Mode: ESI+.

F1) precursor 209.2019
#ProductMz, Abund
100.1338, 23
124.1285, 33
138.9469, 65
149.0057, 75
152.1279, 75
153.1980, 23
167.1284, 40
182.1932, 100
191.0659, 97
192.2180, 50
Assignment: Best ion formula, uncertain: C13H25N2+. A better scan would help confirm this. RT = 31.9 min

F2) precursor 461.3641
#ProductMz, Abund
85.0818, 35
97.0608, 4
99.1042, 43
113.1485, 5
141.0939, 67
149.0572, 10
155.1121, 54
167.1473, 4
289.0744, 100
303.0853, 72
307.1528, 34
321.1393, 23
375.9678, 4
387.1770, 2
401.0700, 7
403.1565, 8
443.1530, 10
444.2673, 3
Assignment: Best ion formula, uncertain: C29H49O4+. This ion alone may not settle the call. Some main peaks are unassigned, so the spectrum may be mixed. RT = 31.9 min

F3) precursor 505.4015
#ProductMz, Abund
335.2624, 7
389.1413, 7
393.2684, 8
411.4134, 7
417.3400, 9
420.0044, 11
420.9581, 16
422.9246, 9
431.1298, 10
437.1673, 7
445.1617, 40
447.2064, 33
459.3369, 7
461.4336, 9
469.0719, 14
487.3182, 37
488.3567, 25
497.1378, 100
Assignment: Best ion formula, uncertain: C30H53N2O4+. A better scan would help confirm this. RT = 32.1 min

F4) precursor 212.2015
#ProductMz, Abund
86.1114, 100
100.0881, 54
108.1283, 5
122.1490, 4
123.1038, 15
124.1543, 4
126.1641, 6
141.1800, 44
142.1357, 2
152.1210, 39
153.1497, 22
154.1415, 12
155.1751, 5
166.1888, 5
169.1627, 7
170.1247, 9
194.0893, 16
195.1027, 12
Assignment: Best ion formula, uncertain: C13H26NO+. RT = 32.1 min

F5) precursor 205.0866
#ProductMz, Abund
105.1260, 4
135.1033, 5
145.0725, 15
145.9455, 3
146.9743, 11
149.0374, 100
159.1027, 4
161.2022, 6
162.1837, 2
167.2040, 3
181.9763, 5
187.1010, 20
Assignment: Best ion formula, uncertain: C12H13O3+. A better scan would help confirm this. RT = 32.3 min

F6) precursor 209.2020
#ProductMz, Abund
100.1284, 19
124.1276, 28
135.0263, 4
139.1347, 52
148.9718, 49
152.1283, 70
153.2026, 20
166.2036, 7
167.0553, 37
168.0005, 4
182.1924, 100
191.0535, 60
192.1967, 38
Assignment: Best ion formula, uncertain: C13H25N2+. A better scan would help confirm this. RT = 32.4 min

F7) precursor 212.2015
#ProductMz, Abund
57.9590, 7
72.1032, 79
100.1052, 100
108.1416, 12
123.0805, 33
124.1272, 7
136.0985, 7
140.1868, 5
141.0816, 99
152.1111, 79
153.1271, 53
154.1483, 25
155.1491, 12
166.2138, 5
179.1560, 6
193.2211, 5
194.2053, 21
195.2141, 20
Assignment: Best ion formula, uncertain: C13H26NO+. RT = 32.7 min

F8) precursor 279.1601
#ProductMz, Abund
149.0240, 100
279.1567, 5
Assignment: C16H23O4+; most likely C16H22O4 as [M+H]+. No structure assigned. Class: Benzene and substituted derivatives. RT = 32.7 min.
Possible structures for C16H22O4 [M+H]+ (probability): Octyl hydrogen phthalate, CCCCCCCCOC(=O)c1ccccc1C(=O)O (0.28); Dibutyl phthalate, CCCCOC(=O)c1ccccc1C(=O)OCCCC (0.07); Diisobutyl phthalate, CC(C)COC(=O)c1ccccc1C(=O)OCC(C)C (0.07); none of these (0.58)
Annotated peaks: 149.0240 C8H5O3+

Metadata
Organism or sample type: Homo sapiens
Acquired on: LTQ Velos ETD
Method: lipidomics LC-MS/MS positive mode
Material: cerebrospinal fluid
Clinical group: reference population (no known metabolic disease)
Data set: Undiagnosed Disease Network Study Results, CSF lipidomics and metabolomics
